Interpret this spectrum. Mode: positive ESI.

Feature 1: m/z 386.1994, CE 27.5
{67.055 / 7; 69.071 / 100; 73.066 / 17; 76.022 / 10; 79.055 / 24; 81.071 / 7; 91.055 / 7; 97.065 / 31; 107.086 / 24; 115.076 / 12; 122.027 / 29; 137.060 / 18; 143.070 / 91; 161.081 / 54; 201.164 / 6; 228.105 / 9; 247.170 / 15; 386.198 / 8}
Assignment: Best ion formula, uncertain: C19H32NO5S+. Estimated probability 0.80.
Assigned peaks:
  m/z 67.055 C5H7+
  m/z 69.071 C5H9+
  m/z 73.066 C4H9O+
  m/z 76.022 C2H6NS+
  m/z 79.055 C6H7+
  m/z 81.071 C6H9+
  m/z 91.055 C7H7+
  m/z 97.065 C6H9O+
  m/z 107.086 C8H11+
  m/z 115.076 C6H11O2+
  m/z 122.027 C3H8NO2S+
  m/z 137.060 C8H9O2+
  m/z 143.070 C7H11O3+
  m/z 161.081 C7H13O4+
  m/z 201.164 C15H21+
  m/z 228.105 C11H18NO2S+
  m/z 247.170 C16H23O2+
  m/z 386.198 C19H32NO5S+ (precursor)

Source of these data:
Organism listed for the study: Portulaca oleracea
Mass spectrometer: Q Exactive
Study: Reference metabolome of Portulaca oleracea, several tissues, redundant spectra removed
